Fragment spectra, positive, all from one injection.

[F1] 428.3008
m/z=56.0809, I=109
m/z=67.0547, I=147 C5H7+
m/z=73.9463, I=149
m/z=83.0857, I=134 C6H11+
m/z=92.8581, I=147
m/z=105.0699, I=139 C8H9+
m/z=128.9026, I=145
m/z=140.9846, I=148
m/z=165.8938, I=143
m/z=181.0182, I=142
m/z=225.0882, I=158
m/z=228.1042, I=153
m/z=276.2328, I=625 C18H30NO+
m/z=294.2416, I=324 C18H32NO2+
m/z=306.9359, I=171
m/z=318.2430, I=254 C20H32NO2+
m/z=350.2687, I=204 C21H36NO3+
m/z=368.2795, I=999 C21H38NO4+
m/z=410.2907, I=880 C23H40NO5+
Result: Best ion formula, uncertain: C23H42NO6+. Eluted at 266 s.

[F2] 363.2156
m/z=55.0184, I=57 C3H3O+
m/z=57.0341, I=64 C3H5O+
m/z=67.0545, I=54 C5H7+
m/z=69.0703, I=51 C5H9+
m/z=79.0544, I=98 C6H7+
m/z=93.0698, I=55 C7H9+
m/z=97.0645, I=51 C6H9O+
m/z=101.0595, I=62 C5H9O2+
m/z=105.0699, I=71 C8H9+
m/z=107.0494, I=61 C7H7O+
m/z=121.0646, I=80 C8H9O+
m/z=125.0596, I=51 C7H9O2+
m/z=130.9229, I=48
m/z=131.0861, I=82 C10H11+
m/z=135.0803, I=102 C9H11O+
m/z=159.0805, I=119 C11H11O+
m/z=177.1276, I=60 C12H17O+
m/z=193.1221, I=52 C12H17O2+
m/z=215.1420, I=51
m/z=233.1544, I=210 C15H21O2+
m/z=271.1683, I=68 C18H23O2+
m/z=285.1848, I=54 C19H25O2+
m/z=289.1785, I=75
m/z=303.1930, I=61
m/z=308.0598, I=50
m/z=313.1809, I=98 C20H25O3+
m/z=331.1909, I=87 C20H27O4+
m/z=363.2159, I=999 precursor
Result: Best ion formula, uncertain: C21H31O5+. Eluted at 273 s.

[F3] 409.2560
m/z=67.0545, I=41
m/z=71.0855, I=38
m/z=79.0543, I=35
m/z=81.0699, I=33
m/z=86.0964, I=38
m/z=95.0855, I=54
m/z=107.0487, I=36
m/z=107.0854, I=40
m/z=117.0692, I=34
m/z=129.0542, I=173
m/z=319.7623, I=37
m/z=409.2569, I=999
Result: Low-mass fragments fit 117.0692 C9H9+, 107.0854 C8H11+, 95.0855 C7H11+, 86.0964 C5H12N+, 81.0699 C6H9+, 79.0543 C6H7+, 71.0855 C5H11+, 67.0545 C5H7+. Possible markers: 86.0964 (leucine or isoleucine immonium). No formula scored well. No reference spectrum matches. Eluted at 281 s.

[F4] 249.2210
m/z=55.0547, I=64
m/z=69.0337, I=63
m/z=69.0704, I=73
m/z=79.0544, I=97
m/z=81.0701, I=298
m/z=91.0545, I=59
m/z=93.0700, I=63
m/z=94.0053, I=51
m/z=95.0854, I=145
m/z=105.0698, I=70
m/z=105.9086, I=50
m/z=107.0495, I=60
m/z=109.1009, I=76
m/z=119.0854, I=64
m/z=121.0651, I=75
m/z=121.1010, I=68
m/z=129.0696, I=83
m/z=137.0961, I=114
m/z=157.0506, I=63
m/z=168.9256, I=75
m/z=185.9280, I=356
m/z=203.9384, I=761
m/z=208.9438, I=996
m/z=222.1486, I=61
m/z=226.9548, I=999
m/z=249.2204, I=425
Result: The ion is C17H29O+. This scan alone may not settle the call. Much of the strong signal is not assigned to this ion. Eluted at 265 s.

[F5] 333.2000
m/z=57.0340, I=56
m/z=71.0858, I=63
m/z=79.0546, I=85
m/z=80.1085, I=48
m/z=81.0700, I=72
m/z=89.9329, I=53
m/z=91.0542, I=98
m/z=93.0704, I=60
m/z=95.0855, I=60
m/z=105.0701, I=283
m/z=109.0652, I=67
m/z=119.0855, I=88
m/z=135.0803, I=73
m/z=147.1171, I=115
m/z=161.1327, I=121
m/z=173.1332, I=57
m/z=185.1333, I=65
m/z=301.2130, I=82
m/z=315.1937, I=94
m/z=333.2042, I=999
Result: Low-mass fragments fit 173.1332 C13H17+, 161.1327 C12H17+, 147.1171 C11H15+, 135.0803 C9H11O+, 119.0855 C9H11+, 109.0652 C7H9O+, 105.0701 C8H9+, 95.0855 C7H11+, 93.0704 C7H9+, 91.0542 C7H7+, 81.0700 C6H9+, 79.0546 C6H7+, 71.0858 C5H11+, 57.0340 C3H5O+. Possible markers: 91.0542 (benzyl or tropylium). No formula scored well. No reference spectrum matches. Eluted at 313 s.

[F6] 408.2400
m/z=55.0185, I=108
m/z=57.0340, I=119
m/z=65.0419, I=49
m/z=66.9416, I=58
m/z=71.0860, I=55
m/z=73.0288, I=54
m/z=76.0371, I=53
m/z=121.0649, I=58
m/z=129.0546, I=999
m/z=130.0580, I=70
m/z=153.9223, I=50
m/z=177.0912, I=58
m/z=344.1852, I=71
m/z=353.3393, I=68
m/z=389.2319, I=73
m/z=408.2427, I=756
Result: Low-mass fragments fit 129.0546 C6H9O3+, 121.0649 C8H9O+, 73.0288 C3H5O2+, 71.0860 C5H11+, 57.0340 C3H5O+, 55.0185 C3H3O+. No formula scored well. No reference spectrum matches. Eluted at 285 s.

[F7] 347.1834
m/z=67.0544, I=23 C5H7+
m/z=71.0858, I=34 C5H11+
m/z=79.0544, I=32 C6H7+
m/z=81.0702, I=22 C6H9+
m/z=95.0853, I=22 C7H11+
m/z=97.0648, I=23 C6H9O+
m/z=99.0801, I=23 C6H11O+
m/z=101.0596, I=59 C5H9O2+
m/z=105.0699, I=21 C8H9+
m/z=111.0437, I=23 C6H7O2+
m/z=117.0700, I=25 C9H9+
m/z=121.0648, I=23 C8H9O+
m/z=129.0544, I=31 C6H9O3+
m/z=131.0853, I=21 C10H11+
m/z=133.0646, I=31 C9H9O+
m/z=137.0599, I=20 C8H9O2+
m/z=143.0854, I=24 C11H11+
m/z=151.1121, I=22 C10H15O+
m/z=157.1012, I=22 C12H13+
m/z=159.0811, I=23 C11H11O+
m/z=165.0915, I=21 C10H13O2+
m/z=203.1434, I=28 C14H19O+
m/z=217.1212, I=31
m/z=223.0941, I=24 C10H16NaO4+
m/z=261.1454, I=186 C14H22NaO3+
m/z=297.1840, I=28
m/z=329.2108, I=26
m/z=347.1833, I=999 precursor
Result: Best ion formula, uncertain: C18H28NaO5+. Eluted at 293 s.

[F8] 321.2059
m/z=55.0548, I=65 C4H7+
m/z=57.0340, I=76 C3H5O+
m/z=79.0545, I=47 C6H7+
m/z=81.0701, I=55 C6H9+
m/z=95.0487, I=40 C6H7O+
m/z=95.0851, I=46 C7H11+
m/z=97.1012, I=180 C7H13+
m/z=105.0701, I=47 C8H9+
m/z=107.0858, I=65 C8H11+
m/z=109.1011, I=52 C8H13+
m/z=117.0706, I=43 C9H9+
m/z=121.0645, I=49 C8H9O+
m/z=125.0963, I=210 C8H13O+
m/z=135.0804, I=103 C9H11O+
m/z=137.0966, I=55 C9H13O+
m/z=143.0863, I=59 C11H11+
m/z=145.1020, I=71 C11H13+
m/z=161.0973, I=56
m/z=163.0751, I=96 C10H11O2+
m/z=163.1117, I=107 C11H15O+
m/z=173.0963, I=42 C12H13O+
m/z=177.0923, I=58
m/z=191.1071, I=203 C12H15O2+
m/z=261.1838, I=73
m/z=271.1701, I=91 C18H23O2+
m/z=289.1796, I=999 C18H25O3+
m/z=290.1835, I=76
m/z=321.2058, I=205 precursor
Result: Ion C19H29O4+, likely [M+H]+ of C19H28O4; structure open. Eluted at 293 s.
Structure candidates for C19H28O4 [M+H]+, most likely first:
- CCC1=C(C=CC(=O)CCCCCCCC(=O)OC)CCC1=O 0.39
- CCC(=O)C=CC1=C(CCCCCCCC(=O)OC)C(=O)CC1 0.04
- CCC=CC=C1C(=O)C=CC1(O)CCCCCCCC(=O)OC 0.04
- not listed 0.53

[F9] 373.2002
m/z=51.9299, I=52
m/z=52.0435, I=52
m/z=75.8966, I=65
m/z=81.0701, I=61 C6H9+
m/z=105.0696, I=107 C8H9+
m/z=117.0692, I=62 C9H9+
m/z=133.0646, I=132 C9H9O+
m/z=133.1019, I=69 C10H13+
m/z=137.0809, I=68 C5H13O4+
m/z=161.0596, I=135 C10H9O2+
m/z=189.0544, I=78 C11H9O3+
m/z=273.2661, I=74
m/z=373.1989, I=999 precursor
Result: Best ion formula, uncertain: C22H29O5+. Eluted at 290 s.

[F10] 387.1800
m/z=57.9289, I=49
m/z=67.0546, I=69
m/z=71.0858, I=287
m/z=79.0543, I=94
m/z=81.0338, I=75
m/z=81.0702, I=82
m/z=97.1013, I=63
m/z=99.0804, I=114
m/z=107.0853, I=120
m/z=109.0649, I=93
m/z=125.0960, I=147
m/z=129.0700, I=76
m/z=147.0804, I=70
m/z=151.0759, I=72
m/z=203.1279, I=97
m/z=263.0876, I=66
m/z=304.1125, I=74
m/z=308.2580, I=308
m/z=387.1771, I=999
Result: Low-mass fragments fit 151.0759 C9H11O2+, 129.0700 C10H9+, 125.0960 C8H13O+, 109.0649 C7H9O+, 107.0853 C8H11+, 99.0804 C6H11O+, 97.1013 C7H13+, 81.0702 C6H9+, 81.0338 C5H5O+, 79.0543 C6H7+, 71.0858 C5H11+, 67.0546 C5H7+. No formula scored well. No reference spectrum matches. Eluted at 282 s.

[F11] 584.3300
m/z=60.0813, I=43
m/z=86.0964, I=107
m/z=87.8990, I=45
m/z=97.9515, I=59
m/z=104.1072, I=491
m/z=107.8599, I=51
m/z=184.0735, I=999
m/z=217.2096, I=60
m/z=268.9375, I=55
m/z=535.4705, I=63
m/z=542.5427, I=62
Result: Low-mass fragments fit 104.1072 C5H14NO+, 86.0964 C5H12N+. Possible markers: 104.1072 (choline). No formula scored well. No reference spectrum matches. Eluted at 303 s.

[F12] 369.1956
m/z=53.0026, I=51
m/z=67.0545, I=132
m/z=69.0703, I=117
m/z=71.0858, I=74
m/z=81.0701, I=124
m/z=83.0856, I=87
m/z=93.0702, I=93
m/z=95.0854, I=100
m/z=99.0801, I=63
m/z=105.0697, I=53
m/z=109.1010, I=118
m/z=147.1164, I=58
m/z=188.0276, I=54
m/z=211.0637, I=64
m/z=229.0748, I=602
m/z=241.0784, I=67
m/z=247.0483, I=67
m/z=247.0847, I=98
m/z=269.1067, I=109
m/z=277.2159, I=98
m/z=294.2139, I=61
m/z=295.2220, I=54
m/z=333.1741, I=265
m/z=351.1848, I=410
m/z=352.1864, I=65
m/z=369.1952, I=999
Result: Neutral losses: H2O to 351.1848, 2 H2O to 333.1741. Low-mass fragments fit 147.1164 C11H15+, 109.1010 C8H13+, 105.0697 C8H9+, 95.0854 C7H11+, 93.0702 C7H9+, 83.0856 C6H11+, 81.0701 C6H9+, 71.0858 C5H11+, 69.0703 C5H9+, 67.0545 C5H7+. Candidate ion formulas, none certain: C17H29N4O3S+ (score 0.33, explains 81%). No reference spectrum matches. Eluted at 266 s.

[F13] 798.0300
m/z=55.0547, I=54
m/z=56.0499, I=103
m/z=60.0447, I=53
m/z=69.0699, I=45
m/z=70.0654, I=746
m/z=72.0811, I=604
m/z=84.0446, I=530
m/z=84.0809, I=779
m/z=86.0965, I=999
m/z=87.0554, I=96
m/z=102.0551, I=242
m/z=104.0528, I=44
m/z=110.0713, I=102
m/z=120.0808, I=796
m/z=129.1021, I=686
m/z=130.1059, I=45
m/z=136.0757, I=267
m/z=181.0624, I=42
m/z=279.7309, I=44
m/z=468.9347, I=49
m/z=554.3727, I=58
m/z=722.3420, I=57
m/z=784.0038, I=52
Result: Low-mass fragments fit 136.0757 C8H10NO+, 129.1021 C6H13N2O+, 120.0808 C8H10N+, 110.0713 C5H8N3+, 102.0551 C4H8NO2+, 87.0554 C3H7N2O+, 86.0965 C5H12N+, 84.0809 C5H10N+, 84.0446 C4H6NO+, 72.0811 C4H10N+, 70.0654 C4H8N+, 60.0447 C2H6NO+, 56.0499 C3H6N+, 55.0547 C4H7+. Possible markers: 136.0757 (tyrosine immonium), 120.0808 (phenylalanine immonium), 86.0965 (leucine or isoleucine immonium). No formula scored well. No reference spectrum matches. Eluted at 280 s.

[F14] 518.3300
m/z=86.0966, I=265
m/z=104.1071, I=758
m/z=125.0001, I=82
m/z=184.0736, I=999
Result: Low-mass fragments fit 104.1071 C5H14NO+, 86.0966 C5H12N+. Possible markers: 104.1071 (choline). Candidate ion formulas, none certain: C24H49NNaO9+ (score 0.34, explains 94%). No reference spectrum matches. Eluted at 285 s.

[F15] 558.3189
m/z=67.9760, I=40
m/z=86.0965, I=195 C5H12N+
m/z=90.0693, I=42
m/z=104.1070, I=271 C5H14NO+
m/z=184.0734, I=999 C5H15NO4P+
m/z=389.1865, I=63
m/z=439.8931, I=47
Result: A weak lead: LPC 20:5;O, C28H48NO8P, [M+H]+. Eluted at 303 s.

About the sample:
Organism or sample type: Mus musculus
MS platform: Q Exactive
Material: kidney
Sex: female
Method: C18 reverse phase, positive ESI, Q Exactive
Extract: methanol-water (1:1)
Study: ABX 3D Mouse Plates 17-21
